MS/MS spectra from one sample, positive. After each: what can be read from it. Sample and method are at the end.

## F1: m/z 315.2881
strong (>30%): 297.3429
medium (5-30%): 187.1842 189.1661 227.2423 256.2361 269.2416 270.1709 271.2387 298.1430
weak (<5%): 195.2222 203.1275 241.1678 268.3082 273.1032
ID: Best ion formula, uncertain: C19H39O3+. A better scan would help confirm this. RT = 28.1 min

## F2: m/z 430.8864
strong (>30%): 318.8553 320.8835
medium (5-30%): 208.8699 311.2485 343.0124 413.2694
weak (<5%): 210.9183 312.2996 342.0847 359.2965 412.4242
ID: Likely inorganic or metal-containing ion. (p = 0.80). RT = 28.5 min

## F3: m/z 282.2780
strong (>30%): 282.2788 [precursor]
medium (5-30%): 95.0855 [C7H11+] 97.1011 [C7H13+] 111.1168 [C8H15+] 114.0912 [C6H12NO+] 128.1068 [C7H14NO+] 135.1167 [C10H15+] 149.1323 [C11H17+] 247.2417 [C18H31+] 265.2522 [C18H33O+]
weak (<5%): 109.1011 [C8H13+] 121.1011 [C9H13+] 142.1224 [C8H16NO+] 163.1479
ID: A weak lead: FA 18:1 amide, C18H35NO, [M+H]+. (p = 0.50). RT = 28.5 min

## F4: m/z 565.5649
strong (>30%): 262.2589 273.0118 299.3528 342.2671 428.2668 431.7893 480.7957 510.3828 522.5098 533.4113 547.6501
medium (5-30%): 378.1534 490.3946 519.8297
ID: Ion formula C36H73N2O2+; adduct and structure open. A better scan would help confirm this. Much of the strong signal is not assigned to this ion. RT = 28.6 min

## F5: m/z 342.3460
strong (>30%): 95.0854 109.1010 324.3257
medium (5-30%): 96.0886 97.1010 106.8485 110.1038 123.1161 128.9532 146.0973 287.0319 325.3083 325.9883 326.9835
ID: Low-mass fragments fit 123.1161 C9H15+, 109.1010 C8H13+, 97.1010 C7H13+, 95.0854 C7H11+. RT = 28.7 min

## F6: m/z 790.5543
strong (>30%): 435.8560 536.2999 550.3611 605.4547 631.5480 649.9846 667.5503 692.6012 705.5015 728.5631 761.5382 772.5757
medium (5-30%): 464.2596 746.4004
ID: Best ion formula, uncertain: C42H81NO10P+. A better scan would help confirm this. RT = 28.8 min

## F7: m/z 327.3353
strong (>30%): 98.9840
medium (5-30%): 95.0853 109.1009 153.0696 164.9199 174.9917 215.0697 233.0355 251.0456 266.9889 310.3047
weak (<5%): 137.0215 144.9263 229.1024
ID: Best ion formula, uncertain: C20H43N2O+. Another ion of the same compound would help confirm this. RT = 28.9 min

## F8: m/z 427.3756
strong (>30%): 101.0595 [C5H9O2+] 111.0438 [C6H7O2+] 129.0542 [C6H9O3+]
medium (5-30%): 147.0635 206.0715 269.2090 410.2624
weak (<5%): 95.0854 97.1007 [C7H13+] 106.8473 121.0999 184.0717 324.3227 409.3422
ID: Ion C26H51O4+, likely [M+H]+ of C26H50O4; structure open. Likely class: Fatty Acyls. (p = 0.98). RT = 29.0 min.
Possible structures for C26H50O4 [M+H]+ (probability): bis(8-methylnonyl) hexanedioate, CC(C)CCCCCCCOC(=O)CCCCC(=O)OCCCCCCCC(C)C 0.21; didecyl hexanedioate, CCCCCCCCCCOC(=O)CCCCC(=O)OCCCCCCCCCC 0.08; bis(5-methyl-2-propan-2-ylhexyl) hexanedioate, CC(C)CCC(COC(=O)CCCCC(=O)OCC(CCC(C)C)C(C)C)C(C)C 0.03; not listed 0.68

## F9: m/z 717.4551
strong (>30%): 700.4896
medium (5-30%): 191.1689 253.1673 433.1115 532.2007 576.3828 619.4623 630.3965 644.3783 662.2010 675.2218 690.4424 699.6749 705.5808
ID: Best ion formula, uncertain: C42H61N4O6+. A better scan would help confirm this. RT = 29.1 min

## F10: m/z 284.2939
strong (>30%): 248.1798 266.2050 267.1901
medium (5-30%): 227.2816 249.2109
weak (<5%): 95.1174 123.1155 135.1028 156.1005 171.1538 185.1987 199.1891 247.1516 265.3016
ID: Best ion formula, uncertain: C18H38NO+. Much of the strong signal is not assigned to this ion. RT = 29.2 min

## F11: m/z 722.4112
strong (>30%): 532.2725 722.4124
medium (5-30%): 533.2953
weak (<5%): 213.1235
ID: Best ion formula, uncertain: C42H57N3NaO6+. A better scan would help confirm this. RT = 29.2 min

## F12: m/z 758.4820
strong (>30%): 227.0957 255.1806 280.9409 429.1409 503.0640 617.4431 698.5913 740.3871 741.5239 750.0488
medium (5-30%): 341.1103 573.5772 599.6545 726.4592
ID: Best ion formula, uncertain: C44H64N5O6+. Another ion of the same compound would help confirm this. Much of the strong signal is not assigned to this ion. RT = 29.2 min

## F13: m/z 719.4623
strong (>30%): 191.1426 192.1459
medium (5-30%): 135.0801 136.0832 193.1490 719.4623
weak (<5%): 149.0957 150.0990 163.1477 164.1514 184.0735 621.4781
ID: [M+NH4]+ of C42H57N3O6; best candidate, uncertain: Antioxidant TH-1790, Cc1cc(C(C)(C)C)c(O)c(C)c1Cn1c(=O)n(Cc2c(C)cc(C(C)(C)C)c(O)c2C)c(=O)n(Cc2c(C)cc(C(C)(C)C)c(O)c2C)c1=O. What was isolated is the M+2 isotope of that ion. (p = 0.54). RT = 29.3 min

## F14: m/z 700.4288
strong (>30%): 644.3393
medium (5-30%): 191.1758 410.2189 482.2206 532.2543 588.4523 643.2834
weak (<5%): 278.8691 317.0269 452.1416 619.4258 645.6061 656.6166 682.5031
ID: Best ion formula, uncertain: C42H58N3O6+. Another ion of the same compound would help confirm this. RT = 29.3 min

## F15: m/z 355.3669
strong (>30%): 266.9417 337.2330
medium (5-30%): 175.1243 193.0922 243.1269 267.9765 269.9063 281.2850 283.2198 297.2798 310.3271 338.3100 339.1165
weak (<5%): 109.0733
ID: Best ion formula, uncertain: C22H47N2O+. A better scan would help confirm this. Much of the strong signal is not assigned to this ion. RT = 29.3 min

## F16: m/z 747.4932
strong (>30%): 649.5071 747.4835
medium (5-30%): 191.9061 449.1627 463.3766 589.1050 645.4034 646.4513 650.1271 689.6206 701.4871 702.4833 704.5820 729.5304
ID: Precursor loses CH2O2 to 701.4871. Tentative formulas, best first: C45H67N2O7+, score 0.17. RT = 29.4 min

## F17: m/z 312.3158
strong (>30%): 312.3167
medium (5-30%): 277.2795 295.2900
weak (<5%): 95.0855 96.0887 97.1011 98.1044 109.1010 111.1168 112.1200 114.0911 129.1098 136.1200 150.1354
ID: Precursor loses NH3 to 295.2900, H2O + NH3 to 277.2795. Low-mass fragments fit 111.1168 C8H15+, 109.1010 C8H13+, 97.1011 C7H13+, 95.0855 C7H11+. RT = 29.5 min

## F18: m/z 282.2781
strong (>30%): 247.2415 [C18H31+] 265.2520 [C18H33O+] 282.2786 [precursor]
medium (5-30%): 95.0854 [C7H11+] 97.1011 [C7H13+] 109.1010 [C8H13+] 111.1167 [C8H15+] 114.0912 [C6H12NO+] 121.1010 [C9H13+] 128.1067 [C7H14NO+] 135.1166 [C10H15+] 142.1223 [C8H16NO+] 149.1322 [C11H17+] 163.1478
ID: A weak lead: FA 18:1 amide, C18H35NO, [M+H]+. (p = 0.53). RT = 29.5 min

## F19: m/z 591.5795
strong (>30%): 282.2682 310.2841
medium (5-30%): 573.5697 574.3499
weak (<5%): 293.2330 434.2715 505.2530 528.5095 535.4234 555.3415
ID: Best ion formula, uncertain: C38H75N2O2+. A better scan would help confirm this. RT = 29.7 min

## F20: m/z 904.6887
strong (>30%): 133.0856 [C6H13O3+]
medium (5-30%): 97.1011 [C7H13+] 111.1167 [C8H15+] 117.0908 [C6H13O2+] 131.0699 [C6H11O3+] 177.1117 [C8H17O4+] 721.5021 817.4605
weak (<5%): 175.0959 184.0727 719.4861
ID: [M+NH4]+ of C46H94O15; a weak lead is CCCCCCCCCCCCCCCCCCOCCOCCOCCOCCOCCOCCOCCOCCOCCOCCOCCOCCOCCOCCO or something close to it. (p = 0.59). RT = 29.7 min.
Possible structures for C46H94O15 [M+NH4]+ (probability): CCCCCCCCCCCCCCCCCCOCCOCCOCCOCCOCCOCCOCCOCCOCCOCCOCCOCCOCCOCCO 0.59; not listed 0.41

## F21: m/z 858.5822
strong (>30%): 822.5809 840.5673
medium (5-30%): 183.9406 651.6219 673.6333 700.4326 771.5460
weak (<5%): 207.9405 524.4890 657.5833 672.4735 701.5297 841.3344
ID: Best ion formula, uncertain: C46H85NO11P+. A better scan would help confirm this. RT = 29.9 min

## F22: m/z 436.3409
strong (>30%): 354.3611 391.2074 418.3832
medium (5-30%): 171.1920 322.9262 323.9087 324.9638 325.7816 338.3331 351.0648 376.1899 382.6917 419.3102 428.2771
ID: Best ion formula, uncertain: C26H46NO4+. A better scan would help confirm this. Much of the strong signal is not assigned to this ion. RT = 29.9 min

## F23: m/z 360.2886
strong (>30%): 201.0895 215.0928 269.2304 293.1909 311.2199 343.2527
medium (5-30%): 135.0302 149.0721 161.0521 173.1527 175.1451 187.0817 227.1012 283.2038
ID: Best ion formula, uncertain: C23H38NO2+. A better scan would help confirm this. Much of the strong signal is not assigned to this ion. RT = 29.9 min

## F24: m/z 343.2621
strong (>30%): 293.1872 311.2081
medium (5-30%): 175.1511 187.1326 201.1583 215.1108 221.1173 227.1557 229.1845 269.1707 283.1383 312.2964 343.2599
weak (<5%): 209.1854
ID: Ion formula C23H35O2+; adduct and structure open. A better scan would help confirm this. Much of the strong signal is not assigned to this ion. RT = 30.0 min

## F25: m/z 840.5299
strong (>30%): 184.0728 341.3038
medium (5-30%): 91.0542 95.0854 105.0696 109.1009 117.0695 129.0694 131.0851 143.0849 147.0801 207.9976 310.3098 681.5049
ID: Low-mass fragments fit 143.0849 C11H11+, 131.0851 C10H11+, 129.0694 C10H9+, 117.0695 C9H9+, 109.1009 C8H13+, 105.0696 C8H9+, 95.0854 C7H11+, 91.0542 C7H7+. RT = 30.0 min

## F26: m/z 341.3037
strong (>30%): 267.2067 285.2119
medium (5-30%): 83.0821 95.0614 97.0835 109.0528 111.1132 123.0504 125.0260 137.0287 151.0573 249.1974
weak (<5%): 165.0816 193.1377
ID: Ion formula C21H41O3+; adduct and structure open. A better scan would help confirm this. Much of the strong signal is not assigned to this ion. RT = 30.1 min

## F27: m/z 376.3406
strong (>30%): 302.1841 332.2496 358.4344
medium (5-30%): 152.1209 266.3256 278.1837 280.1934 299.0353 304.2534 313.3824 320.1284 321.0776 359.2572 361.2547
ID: Best ion formula, uncertain: C21H46NO4+. A better scan would help confirm this. RT = 30.1 min

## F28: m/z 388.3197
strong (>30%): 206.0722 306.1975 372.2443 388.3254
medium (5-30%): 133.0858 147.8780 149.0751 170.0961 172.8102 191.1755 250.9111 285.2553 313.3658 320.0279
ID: Best ion formula, uncertain: C25H42NO2+. A better scan would help confirm this. RT = 30.1 min

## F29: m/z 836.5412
strong (>30%): 651.6042 [C45H79O2+] 818.6808
medium (5-30%): 695.5192 713.5601 738.6760 749.4951 777.4659 [C43H70O10P+] 793.5126
weak (<5%): 184.0829 341.3108 652.5781 775.5222 778.6697 818.0471
ID: Ion formula C46H79NO10P+; adduct and structure open. Likely class: Glycerophospholipids. A better scan would help confirm this. (p = 0.96). RT = 30.2 min

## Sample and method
Organism or sample type: Mus musculus
Acquired on: LTQ Orbitrap Velos
Material: brain cortex
Method: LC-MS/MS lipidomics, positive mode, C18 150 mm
Strain: C57BL/6J
Extract: MPLEx chloroform/methanol, lipid phase
Treatment: mock (PBS)
Time: 1 days
Dataset: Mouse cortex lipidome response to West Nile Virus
